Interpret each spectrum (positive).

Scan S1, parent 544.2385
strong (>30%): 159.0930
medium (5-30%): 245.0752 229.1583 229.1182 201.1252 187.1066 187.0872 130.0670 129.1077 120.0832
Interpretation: Best ion formula, uncertain: C26H34N5O8+. This scan alone may not settle the call. Elutes at 4.2 min.
Peak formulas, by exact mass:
m/z 130.0670 C9H8N+
m/z 159.0930 C10H11N2+
m/z 187.0872 C11H11N2O+
m/z 201.1252 C9H17N2O3+
m/z 229.1583 C14H19N3+•
m/z 245.0752 C4H13N4O8+

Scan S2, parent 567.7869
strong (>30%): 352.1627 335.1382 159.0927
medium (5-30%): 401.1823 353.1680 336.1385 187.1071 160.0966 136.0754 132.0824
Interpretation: By mass alone: 159.0927 C10H11N2+, 132.0824 C9H10N+. Commonly read as 159.0927 (tryptophan immonium), though other structures fit. Elutes at 4.2 min.

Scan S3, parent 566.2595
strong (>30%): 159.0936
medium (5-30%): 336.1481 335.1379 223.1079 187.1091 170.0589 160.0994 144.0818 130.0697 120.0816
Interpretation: Best ion formula, uncertain: C29H36N5O7+. Elutes at 4.2 min.
Peak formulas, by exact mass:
m/z 120.0816 C8H10N+
m/z 144.0818 C10H10N+
m/z 159.0936 C10H11N2+
m/z 187.1091 C8H15N2O3+
m/z 335.1379 C15H19N4O5+
Chance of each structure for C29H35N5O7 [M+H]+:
CC(C)C(NC(=O)C(N)CC(=O)O)C(=O)NC(Cc1c[nH]c2ccccc12)C(=O)NC(Cc1ccccc1)C(=O)O (in silico): 0.08
CC(C)C(NC(=O)C(CC(=O)O)NC(=O)C(Cc1ccccc1)NC(=O)C(N)Cc1c[nH]c2ccccc12)C(=O)O (in silico): 0.03
other: 0.89

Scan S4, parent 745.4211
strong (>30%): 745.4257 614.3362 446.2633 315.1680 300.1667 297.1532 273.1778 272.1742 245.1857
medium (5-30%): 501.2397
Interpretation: Ion C36H57N8O9+, likely [M+H]+ of C36H56N8O9; structure open. Class: Polypeptides. This scan alone may not settle the call. Elutes at 4.3 min.
Peak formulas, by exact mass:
m/z 245.1857 C8H21N8O+
m/z 272.1742 C11H22N5O3+
m/z 297.1532 C8H21N6O6+
m/z 446.2633 C19H36N5O7+
m/z 501.2397 C25H33N4O7+
m/z 745.4257 precursor

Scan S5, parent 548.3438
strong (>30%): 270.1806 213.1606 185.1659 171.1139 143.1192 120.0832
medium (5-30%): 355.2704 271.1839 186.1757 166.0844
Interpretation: Ion C28H46N5O6+, likely [M+H]+ of C28H45N5O6; structure open. Class: Polypeptides. This scan alone may not settle the call. Elutes at 4.3 min.
Peak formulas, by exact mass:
m/z 143.1192 C7H15N2O+
m/z 171.1139 C8H15N2O2+
m/z 185.1659 C10H21N2O+
m/z 213.1606 C11H21N2O2+
m/z 270.1806 C8H24N5O5+
m/z 355.2704 C18H35N4O3+ (loss of C10H11NO3)

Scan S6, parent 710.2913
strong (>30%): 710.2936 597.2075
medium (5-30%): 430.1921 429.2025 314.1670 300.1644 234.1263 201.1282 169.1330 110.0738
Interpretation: No annotation. Elutes at 4.3 min.

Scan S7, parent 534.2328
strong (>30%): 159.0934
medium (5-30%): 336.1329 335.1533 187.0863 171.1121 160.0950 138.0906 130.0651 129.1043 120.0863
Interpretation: Best ion formula, uncertain: C28H32N5O6+. Elutes at 4.4 min.
Peak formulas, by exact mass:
m/z 130.0651 C9H8N+
m/z 159.0934 C10H11N2+
m/z 336.1329 C14H18N5O5+ (loss of C14H14O)

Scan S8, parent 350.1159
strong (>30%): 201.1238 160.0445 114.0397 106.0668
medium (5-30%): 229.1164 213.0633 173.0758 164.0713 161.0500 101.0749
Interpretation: Likely Ampicillin, CC1(C)SC2C(NC(=O)C(N)c3ccccc3)C(=O)N2C1C(=O)O or a close isomer (C16H19N3O4S, [M+H]+). Elutes at 4.4 min.
Peak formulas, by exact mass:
m/z 106.0668 C7H8N+
m/z 160.0445 C6H10NO2S+ (loss of C10H10N2O2)
m/z 164.0713 C9H10NO2+ (loss of C7H10N2O2S)
m/z 173.0758 C7H13N2OS+ (loss of C9H7NO3)
m/z 213.0633 C13H11NS+•
Chance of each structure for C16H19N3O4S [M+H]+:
Ampicillin, CC1(C)SC2C(NC(=O)C(N)c3ccccc3)C(=O)N2C1C(=O)O: 0.46
CC1(C)SC(=O)C(NC(=O)C(N)c2ccccc2)=CNC1C(=O)O: 0.09
CC1(C)SC2C(C(=O)O)N=C(C(N)c3ccccc3)N2C1C(=O)O: 0.06
CC1(C(=O)O)CSC2C(NC(=O)C(N)c3ccccc3)C(=O)N2C1: 0.03
other: 0.36

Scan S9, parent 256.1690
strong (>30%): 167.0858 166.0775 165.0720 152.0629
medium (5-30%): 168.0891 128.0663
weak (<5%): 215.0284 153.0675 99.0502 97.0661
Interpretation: Tentative formulas, best first: C17H22NO+ (37% of fragment height). The first would be C17H21NO as [M+H]+. Elutes at 4.5 min.

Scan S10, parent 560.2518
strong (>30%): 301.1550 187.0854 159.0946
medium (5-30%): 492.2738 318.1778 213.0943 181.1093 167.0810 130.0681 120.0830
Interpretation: Best ion formula, uncertain: C27H38N5O6S+. This scan alone may not settle the call. Elutes at 4.5 min.

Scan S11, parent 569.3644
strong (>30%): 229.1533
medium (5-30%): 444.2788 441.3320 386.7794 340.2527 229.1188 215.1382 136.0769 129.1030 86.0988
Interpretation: Ion C27H49N6O7+, likely [M+H]+ of C27H48N6O7; structure open. Class: Polypeptides. This scan alone may not settle the call. Elutes at 4.5 min.
Peak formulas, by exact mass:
m/z 129.1030 C6H13N2O+
m/z 136.0769 C8H10NO+
m/z 229.1188 C10H17N2O4+
m/z 441.3320 C19H45N4O7+ (loss of C8H4N2)

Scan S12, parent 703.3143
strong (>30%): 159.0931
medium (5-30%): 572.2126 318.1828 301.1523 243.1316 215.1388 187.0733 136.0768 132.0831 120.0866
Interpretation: Unknown. Elutes at 4.7 min.

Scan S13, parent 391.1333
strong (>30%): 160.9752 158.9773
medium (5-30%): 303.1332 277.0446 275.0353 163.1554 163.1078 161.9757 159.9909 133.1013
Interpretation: Ion C21H25Cl2N2O+, likely [M+H]+ of C21H24Cl2N2O; structure open. This scan alone may not settle the call. Elutes at 5.7 min.
Peak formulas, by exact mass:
m/z 133.1013 C10H13+
m/z 158.9773 C7H5Cl2+
m/z 277.0446 C15H13Cl2N+•

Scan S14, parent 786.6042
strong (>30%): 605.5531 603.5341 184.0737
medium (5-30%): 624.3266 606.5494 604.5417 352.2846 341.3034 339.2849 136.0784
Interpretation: Best ion formula, uncertain: C44H85NO8P+. This scan alone may not settle the call. Elutes at 5.8 min.
Peak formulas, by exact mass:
m/z 184.0737 C5H15NO4P+
m/z 352.2846 C21H38NO3+
m/z 605.5531 C39H73O4+ (loss of C5H12NO4P)
m/z 606.5494 C38H72NO4+ (loss of C6H13O4P)

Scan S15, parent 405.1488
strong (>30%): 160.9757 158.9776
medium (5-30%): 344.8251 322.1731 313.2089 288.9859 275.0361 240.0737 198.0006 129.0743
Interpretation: Best ion formula, uncertain: C22H27Cl2N2O+. Elutes at 5.9 min.
Peak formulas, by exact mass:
m/z 158.9776 C7H5Cl2+

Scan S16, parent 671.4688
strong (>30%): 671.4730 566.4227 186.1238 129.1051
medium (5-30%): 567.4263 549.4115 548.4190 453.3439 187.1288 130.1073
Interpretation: Ion C33H63N6O8+, likely [M+H]+ of C33H62N6O8; structure open. Elutes at 5.9 min.
Peak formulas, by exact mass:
m/z 549.4115 C28H57N2O8+ (loss of C5H6N4)
m/z 566.4227 C31H56N3O6+ (loss of C2H7N3O2)
m/z 671.4730 precursor

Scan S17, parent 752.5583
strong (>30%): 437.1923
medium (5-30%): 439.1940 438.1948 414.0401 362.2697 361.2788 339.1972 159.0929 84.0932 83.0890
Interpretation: Best ion formula, uncertain: C43H79NO7P+. Some main peaks are unassigned, so the spectrum may be mixed. Elutes at 6.1 min.

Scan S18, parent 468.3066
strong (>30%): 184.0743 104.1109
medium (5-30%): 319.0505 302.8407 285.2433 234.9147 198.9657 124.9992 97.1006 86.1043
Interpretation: Best ion formula, uncertain: C22H47NO7P+. Class: Glycerophospholipids. This scan alone may not settle the call. Elutes at 6.1 min.
Peak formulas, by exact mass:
m/z 184.0743 C5H15NO4P+
m/z 285.2433 C17H33O3+ (loss of C5H14NO4P)

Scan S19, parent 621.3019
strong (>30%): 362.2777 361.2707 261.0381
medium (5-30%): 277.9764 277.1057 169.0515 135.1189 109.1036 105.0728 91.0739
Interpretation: Best ion formula, uncertain: C29H50O12P+. Elutes at 6.2 min.

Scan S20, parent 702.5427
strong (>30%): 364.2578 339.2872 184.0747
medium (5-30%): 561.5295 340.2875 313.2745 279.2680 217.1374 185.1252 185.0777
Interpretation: Best ion formula, uncertain: C39H77NO7P+. Elutes at 6.3 min.

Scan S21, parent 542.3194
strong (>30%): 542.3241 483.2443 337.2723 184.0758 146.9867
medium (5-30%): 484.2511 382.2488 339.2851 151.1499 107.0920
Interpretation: Best ion formula, uncertain: C26H50NNaO7P+. Class: Glycerophospholipids. Elutes at 6.4 min.
Peak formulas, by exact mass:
m/z 151.1499 C11H19+
m/z 337.2723 C19H38NaO3+
m/z 382.2488 C19H38NNaO3P+ (loss of C7H12O4)
m/z 542.3241 precursor

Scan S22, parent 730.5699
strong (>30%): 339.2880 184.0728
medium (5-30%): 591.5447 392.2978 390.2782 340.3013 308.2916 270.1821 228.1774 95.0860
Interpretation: Best ion formula, uncertain: C41H81NO7P+. This scan alone may not settle the call. Elutes at 6.4 min.

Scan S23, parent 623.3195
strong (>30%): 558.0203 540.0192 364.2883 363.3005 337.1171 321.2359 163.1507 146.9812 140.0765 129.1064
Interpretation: Best ion formula, uncertain: C29H52O12P+. This scan alone may not settle the call. Elutes at 6.4 min.

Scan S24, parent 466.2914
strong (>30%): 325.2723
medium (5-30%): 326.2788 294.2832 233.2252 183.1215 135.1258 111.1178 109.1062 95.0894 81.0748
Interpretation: The ion is C22H45NO7P+. Elutes at 6.5 min.

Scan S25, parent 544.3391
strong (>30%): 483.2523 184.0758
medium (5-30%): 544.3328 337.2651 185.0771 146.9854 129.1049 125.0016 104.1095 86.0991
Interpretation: Likely the lipid LPC 20:4 (C28H50NO7P, [M+H]+). Elutes at 6.5 min.
Peak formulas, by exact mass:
m/z 125.0016 C2H6O4P+
m/z 146.9854 C4H4O4P+

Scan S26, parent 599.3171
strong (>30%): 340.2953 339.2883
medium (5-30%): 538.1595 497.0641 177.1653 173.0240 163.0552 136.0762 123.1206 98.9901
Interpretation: Best ion formula, uncertain: C27H52O12P+. Elutes at 6.5 min.

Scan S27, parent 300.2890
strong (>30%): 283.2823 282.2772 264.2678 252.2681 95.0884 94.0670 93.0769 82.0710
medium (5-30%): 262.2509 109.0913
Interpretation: The ion is C18H38NO2+. This scan alone may not settle the call. Some main peaks are unassigned, so the spectrum may be mixed. Elutes at 6.6 min.

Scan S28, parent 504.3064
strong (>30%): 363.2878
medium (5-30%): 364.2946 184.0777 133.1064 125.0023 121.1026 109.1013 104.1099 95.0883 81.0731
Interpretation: The ion is C25H47NO7P+. This scan alone may not settle the call. Elutes at 6.6 min.

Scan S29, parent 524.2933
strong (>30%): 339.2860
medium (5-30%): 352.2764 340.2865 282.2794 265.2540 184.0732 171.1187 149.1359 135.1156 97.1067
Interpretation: Best ion formula, uncertain: C24H47NO9P+. This scan alone may not settle the call. Elutes at 6.6 min.

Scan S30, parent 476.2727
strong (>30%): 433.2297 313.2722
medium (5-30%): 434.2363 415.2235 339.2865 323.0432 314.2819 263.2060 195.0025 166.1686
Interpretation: The ion is C21H44NNaO7P+. This scan alone may not settle the call. Elutes at 6.7 min.

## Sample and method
Sample origin: Homo sapiens
Acquired on: maXis
Study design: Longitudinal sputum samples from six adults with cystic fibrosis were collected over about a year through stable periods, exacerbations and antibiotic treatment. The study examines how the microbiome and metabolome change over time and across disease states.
Sample metadata: method: Bruker maXis Impact II, C18 reversed-phase LC-MS/MS; extract: ethyl acetate and methanol; clinical group: cystic fibrosis; material: sputum
Project: Longitudinal CF Sputum Samples
